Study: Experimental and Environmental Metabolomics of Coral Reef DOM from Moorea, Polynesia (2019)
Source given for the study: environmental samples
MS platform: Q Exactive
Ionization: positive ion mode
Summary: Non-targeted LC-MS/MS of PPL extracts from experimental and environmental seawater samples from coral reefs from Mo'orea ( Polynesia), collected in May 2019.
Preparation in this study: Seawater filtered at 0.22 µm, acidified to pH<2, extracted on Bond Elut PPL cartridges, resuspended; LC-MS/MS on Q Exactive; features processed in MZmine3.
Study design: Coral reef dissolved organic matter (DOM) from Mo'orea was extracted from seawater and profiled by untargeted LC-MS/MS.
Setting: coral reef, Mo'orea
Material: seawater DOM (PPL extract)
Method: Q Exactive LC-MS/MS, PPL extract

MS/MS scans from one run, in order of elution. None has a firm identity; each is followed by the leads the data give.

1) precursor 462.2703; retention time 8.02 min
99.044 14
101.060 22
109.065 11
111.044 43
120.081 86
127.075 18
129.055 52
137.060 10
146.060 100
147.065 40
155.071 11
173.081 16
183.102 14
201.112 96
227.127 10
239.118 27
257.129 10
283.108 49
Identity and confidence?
Ion formula probably C22H40NO9+. Another ion of the same compound would help confirm this. (p = 0.73)

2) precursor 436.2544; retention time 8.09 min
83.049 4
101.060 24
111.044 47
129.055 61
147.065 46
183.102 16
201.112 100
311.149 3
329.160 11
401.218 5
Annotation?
Main product ions: 201.112 C10H17O4+, 147.065 C6H11O4+, 111.044 C6H7O2+, 101.060 C5H9O2+. Tentatively (AA-BD)2 linear, O=C(O)CCCCC(=O)OCCCCOC(=O)CCCCC(=O)OCCCCO (C20H34O9, [M+NH4]+). Class: Hydroxy acids and derivatives. (p = 0.63).
Ranked candidates for C20H34O9 [M+NH4]+: (AA-BD)2 linear, O=C(O)CCCCC(=O)OCCCCOC(=O)CCCCC(=O)OCCCCO, p=0.63; not listed, p=0.37

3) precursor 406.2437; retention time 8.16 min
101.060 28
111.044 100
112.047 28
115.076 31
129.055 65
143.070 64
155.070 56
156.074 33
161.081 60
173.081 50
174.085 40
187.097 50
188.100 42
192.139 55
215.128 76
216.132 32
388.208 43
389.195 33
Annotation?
Main product ions: 215.128 C11H19O4+, 192.139 C12H18NO+, 161.081 C7H13O4+, 155.070 C8H11O3+, 143.070 C7H11O3+, 111.044 C6H7O2+. Ion formula probably C19H36NO8+. (p = 0.83)

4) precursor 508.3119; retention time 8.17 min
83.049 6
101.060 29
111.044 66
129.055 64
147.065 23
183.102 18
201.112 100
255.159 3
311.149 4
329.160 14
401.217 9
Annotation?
Fragment formulas: 201.112 C10H17O4+, 147.065 C6H11O4+, 111.044 C6H7O2+, 101.060 C5H9O2+. Likely O=C(CCCCC(=O)OCCCCOC(=O)CCCCC(=O)OCCCCO)OCCCCO (C24H42O10, [M+NH4]+). Class: Carboxylic acids and derivatives. (p = 0.78).
Ranked candidates for C24H42O10 [M+NH4]+: O=C(CCCCC(=O)OCCCCOC(=O)CCCCC(=O)OCCCCO)OCCCCO, p=0.78; not listed, p=0.22

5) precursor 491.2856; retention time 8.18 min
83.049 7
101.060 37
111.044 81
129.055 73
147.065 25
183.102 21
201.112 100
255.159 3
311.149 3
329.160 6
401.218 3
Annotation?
Main product ions: 201.112 C10H17O4+, 183.102 C10H15O3+, 147.065 C6H11O4+, 111.044 C6H7O2+, 101.060 C5H9O2+, 83.049 C5H7O+. Likely O=C(CCCCC(=O)OCCCCOC(=O)CCCCC(=O)OCCCCO)OCCCCO (C24H42O10, [M+H]+). Class: Carboxylic acids and derivatives. (p = 0.72).
Ranked candidates for C24H42O10 [M+H]+: O=C(CCCCC(=O)OCCCCOC(=O)CCCCC(=O)OCCCCO)OCCCCO, p=0.72; not listed, p=0.28

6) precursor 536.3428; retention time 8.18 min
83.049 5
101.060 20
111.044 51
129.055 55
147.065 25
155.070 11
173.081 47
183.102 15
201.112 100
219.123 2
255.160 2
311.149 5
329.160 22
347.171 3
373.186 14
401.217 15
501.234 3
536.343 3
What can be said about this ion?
Peaks explained: 201.112 C10H17O4+, 183.102 C10H15O3+, 173.081 C8H13O4+, 147.065 C6H11O4+, 111.044 C6H7O2+, 101.060 C5H9O2+. Likely formula C26H46O10 ([M+NH4]+, ion C26H50NO10+). (p = 0.84)

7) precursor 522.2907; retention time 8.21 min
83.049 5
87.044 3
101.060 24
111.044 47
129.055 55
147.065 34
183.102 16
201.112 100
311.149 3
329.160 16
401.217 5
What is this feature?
Fragment formulas: 201.112 C10H17O4+, 147.065 C6H11O4+, 111.044 C6H7O2+, 101.060 C5H9O2+. Likely formula C24H40O11 ([M+NH4]+, ion C24H44NO11+). (p = 0.85)

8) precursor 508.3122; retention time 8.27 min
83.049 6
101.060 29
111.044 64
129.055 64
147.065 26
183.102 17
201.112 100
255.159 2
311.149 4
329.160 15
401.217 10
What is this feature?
Peaks explained: 201.112 C10H17O4+, 111.044 C6H7O2+, 101.060 C5H9O2+. Likely O=C(CCCCC(=O)OCCCCOC(=O)CCCCC(=O)OCCCCO)OCCCCO (C24H42O10, [M+NH4]+). Class: Carboxylic acids and derivatives. (p = 0.78).
Ranked candidates for C24H42O10 [M+NH4]+: O=C(CCCCC(=O)OCCCCOC(=O)CCCCC(=O)OCCCCO)OCCCCO, p=0.78; not listed, p=0.22

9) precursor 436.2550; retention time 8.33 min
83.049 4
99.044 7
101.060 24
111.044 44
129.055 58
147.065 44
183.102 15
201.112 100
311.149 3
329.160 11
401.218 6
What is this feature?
Tentatively (AA-BD)2 linear, O=C(O)CCCCC(=O)OCCCCOC(=O)CCCCC(=O)OCCCCO (C20H34O9, [M+NH4]+). Class: Hydroxy acids and derivatives. (p = 0.63).
Ranked candidates for C20H34O9 [M+NH4]+: (AA-BD)2 linear, O=C(O)CCCCC(=O)OCCCCOC(=O)CCCCC(=O)OCCCCO, p=0.63; not listed, p=0.37

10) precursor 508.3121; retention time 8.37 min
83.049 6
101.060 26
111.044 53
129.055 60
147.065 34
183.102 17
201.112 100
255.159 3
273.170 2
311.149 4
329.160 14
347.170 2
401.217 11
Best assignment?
Main product ions: 201.112 C10H17O4+, 147.065 C6H11O4+, 111.044 C6H7O2+. Likely O=C(CCCCC(=O)OCCCCOC(=O)CCCCC(=O)OCCCCO)OCCCCO (C24H42O10, [M+NH4]+). Class: Carboxylic acids and derivatives. (p = 0.78).
Ranked candidates for C24H42O10 [M+NH4]+: O=C(CCCCC(=O)OCCCCOC(=O)CCCCC(=O)OCCCCO)OCCCCO, p=0.78; not listed, p=0.22

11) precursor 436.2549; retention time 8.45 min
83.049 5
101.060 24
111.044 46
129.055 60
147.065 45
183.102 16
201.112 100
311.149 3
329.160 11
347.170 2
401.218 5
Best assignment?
Peaks explained: 401.218 C20H33O8+, 201.112 C10H17O4+, 183.102 C10H15O3+, 147.065 C6H11O4+, 111.044 C6H7O2+, 101.060 C5H9O2+. Tentatively (AA-BD)2 linear, O=C(O)CCCCC(=O)OCCCCOC(=O)CCCCC(=O)OCCCCO (C20H34O9, [M+NH4]+). Class: Hydroxy acids and derivatives. (p = 0.63).
Ranked candidates for C20H34O9 [M+NH4]+: (AA-BD)2 linear, O=C(O)CCCCC(=O)OCCCCOC(=O)CCCCC(=O)OCCCCO, p=0.63; not listed, p=0.37

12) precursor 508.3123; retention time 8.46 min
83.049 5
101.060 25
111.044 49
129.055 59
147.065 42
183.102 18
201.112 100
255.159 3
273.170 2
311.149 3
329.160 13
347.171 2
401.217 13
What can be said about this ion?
Assigned ions: 201.112 C10H17O4+, 183.102 C10H15O3+, 147.065 C6H11O4+, 111.044 C6H7O2+, 101.060 C5H9O2+, 83.049 C5H7O+. Likely O=C(CCCCC(=O)OCCCCOC(=O)CCCCC(=O)OCCCCO)OCCCCO (C24H42O10, [M+NH4]+). Class: Carboxylic acids and derivatives. (p = 0.78).
Ranked candidates for C24H42O10 [M+NH4]+: O=C(CCCCC(=O)OCCCCOC(=O)CCCCC(=O)OCCCCO)OCCCCO, p=0.78; not listed, p=0.22

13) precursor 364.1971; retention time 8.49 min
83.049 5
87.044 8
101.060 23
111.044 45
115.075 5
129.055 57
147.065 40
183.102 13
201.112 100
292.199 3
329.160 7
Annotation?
Main product ions: 201.112 C10H17O4+, 147.065 C6H11O4+, 111.044 C6H7O2+, 101.060 C5H9O2+. [M+NH4]+ of C16H26O8; a weak lead is 6-[4-(5-carboxypentanoyloxy)butoxy]-6-oxohexanoic acid, O=C(O)CCCCC(=O)OCCCCOC(=O)CCCCC(=O)O or something close to it. Class: Carboxylic acids and derivatives. (p = 0.51).
Ranked candidates for C16H26O8 [M+NH4]+: 6-[4-(5-carboxypentanoyloxy)butoxy]-6-oxohexanoic acid, O=C(O)CCCCC(=O)OCCCCOC(=O)CCCCC(=O)O, p=0.41; 6-[3-(5-carboxypentanoyloxy)butoxy]-6-oxohexanoic acid, CC(CCOC(=O)CCCCC(=O)O)OC(=O)CCCCC(=O)O, p=0.15; not listed, p=0.44

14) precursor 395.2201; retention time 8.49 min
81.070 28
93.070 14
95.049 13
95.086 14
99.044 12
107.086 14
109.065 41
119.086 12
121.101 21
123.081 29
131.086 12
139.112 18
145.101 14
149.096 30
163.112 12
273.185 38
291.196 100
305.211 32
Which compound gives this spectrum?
Ion formula probably C23H32NaO4+. Another ion of the same compound would help confirm this. (p = 0.58)

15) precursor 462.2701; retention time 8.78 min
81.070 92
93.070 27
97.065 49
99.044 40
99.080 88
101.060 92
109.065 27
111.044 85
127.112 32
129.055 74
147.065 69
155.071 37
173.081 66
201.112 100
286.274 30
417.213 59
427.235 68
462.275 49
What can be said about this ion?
Precursor loses C2H7N to 417.213. Peaks explained: 201.112 C10H17O4+, 101.060 C5H9O2+, 81.070 C6H9+. Ion formula probably C22H40NO9+. (p = 0.58)

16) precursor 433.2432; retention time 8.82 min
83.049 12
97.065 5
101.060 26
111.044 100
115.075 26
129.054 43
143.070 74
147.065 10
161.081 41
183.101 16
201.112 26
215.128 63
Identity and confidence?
Assigned ions: 143.070 C7H11O3+, 111.044 C6H7O2+. Likely formula C21H36O9 ([M+H]+, ion C21H37O9+). (p = 0.75)

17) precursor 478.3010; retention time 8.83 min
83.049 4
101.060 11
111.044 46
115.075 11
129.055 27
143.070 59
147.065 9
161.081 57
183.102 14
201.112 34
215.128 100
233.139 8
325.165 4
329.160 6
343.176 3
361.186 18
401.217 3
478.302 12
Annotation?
Peaks explained: 215.128 C11H19O4+, 161.081 C7H13O4+, 143.070 C7H11O3+, 111.044 C6H7O2+. Likely formula C23H40O9 ([M+NH4]+, ion C23H44NO9+). (p = 0.89)

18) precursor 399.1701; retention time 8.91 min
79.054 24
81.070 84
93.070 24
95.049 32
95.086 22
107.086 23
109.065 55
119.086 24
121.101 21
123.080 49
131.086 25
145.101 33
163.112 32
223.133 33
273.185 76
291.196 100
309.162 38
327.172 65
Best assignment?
Low-mass fragments fit 145.101 C11H13+, 123.080 C8H11O+, 109.065 C7H9O+, 95.049 C6H7O+, 81.070 C6H9+. Formula: undetermined. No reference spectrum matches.

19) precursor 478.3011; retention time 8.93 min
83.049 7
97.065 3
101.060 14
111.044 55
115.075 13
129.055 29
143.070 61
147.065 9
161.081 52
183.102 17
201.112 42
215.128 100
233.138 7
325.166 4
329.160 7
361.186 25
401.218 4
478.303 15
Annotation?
Likely formula C23H40O9 ([M+NH4]+, ion C23H44NO9+). (p = 0.89)

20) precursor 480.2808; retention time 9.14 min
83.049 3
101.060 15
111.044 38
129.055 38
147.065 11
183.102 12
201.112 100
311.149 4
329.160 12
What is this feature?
Main product ions: 201.112 C10H17O4+, 183.102 C10H15O3+, 147.065 C6H11O4+, 111.044 C6H7O2+, 101.060 C5H9O2+. [M+NH4]+ of C22H38O10; a weak lead is O=C(CCCCC(=O)OCCCCOC(=O)CCC(=O)OCCCCO)OCCCCO or something close to it. (p = 0.52)

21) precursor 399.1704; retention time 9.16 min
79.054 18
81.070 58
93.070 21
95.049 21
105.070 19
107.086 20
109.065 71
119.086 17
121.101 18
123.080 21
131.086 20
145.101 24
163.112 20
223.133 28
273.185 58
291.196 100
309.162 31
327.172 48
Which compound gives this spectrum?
Low-mass fragments fit 145.101 C11H13+, 123.080 C8H11O+, 109.065 C7H9O+, 95.049 C6H7O+, 81.070 C6H9+. Formula: undetermined. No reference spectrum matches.

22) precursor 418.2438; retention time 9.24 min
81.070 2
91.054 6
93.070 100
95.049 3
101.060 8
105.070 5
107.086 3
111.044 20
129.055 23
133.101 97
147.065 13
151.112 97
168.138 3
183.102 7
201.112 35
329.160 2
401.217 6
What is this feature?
Fragments: 201.112 C10H17O4+, 151.112 C10H15O+, 147.065 C6H11O4+, 133.101 C10H13+, 111.044 C6H7O2+, 93.070 C7H9+. [M+NH4]+ of C20H32O8; a weak lead is (AA-BD)2 cylic, O=C1CCCCC(=O)OCCCCOC(=O)CCCCC(=O)OCCCCO1 or something close to it. (p = 0.57).
Ranked candidates for C20H32O8 [M+NH4]+: (AA-BD)2 cylic, O=C1CCCCC(=O)OCCCCOC(=O)CCCCC(=O)OCCCCO1, p=0.14; not listed, p=0.86

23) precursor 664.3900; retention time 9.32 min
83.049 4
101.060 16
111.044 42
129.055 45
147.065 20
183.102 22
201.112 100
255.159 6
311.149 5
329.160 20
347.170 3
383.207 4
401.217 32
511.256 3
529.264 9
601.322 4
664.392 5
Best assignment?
Main product ions: 201.112 C10H17O4+, 111.044 C6H7O2+. Likely formula C32H54O13 ([M+NH4]+, ion C32H58NO13+). (p = 0.71)

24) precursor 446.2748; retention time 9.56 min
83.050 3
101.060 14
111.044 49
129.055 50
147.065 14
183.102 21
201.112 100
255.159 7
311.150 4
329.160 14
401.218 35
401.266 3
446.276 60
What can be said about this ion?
Precursor loses C2H7N to 401.218. Peaks explained: 401.218 C20H33O8+, 201.112 C10H17O4+, 111.044 C6H7O2+. Ion formula probably C22H40NO8+. (p = 0.72)

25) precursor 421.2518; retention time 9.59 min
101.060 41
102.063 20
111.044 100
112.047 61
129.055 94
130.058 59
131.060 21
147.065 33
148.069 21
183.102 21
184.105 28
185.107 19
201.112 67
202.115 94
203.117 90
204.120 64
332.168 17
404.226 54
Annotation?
Probably not a sample metabolite as such: magnesium adduct ion, MgC18H39NO8+. (p = 0.69)
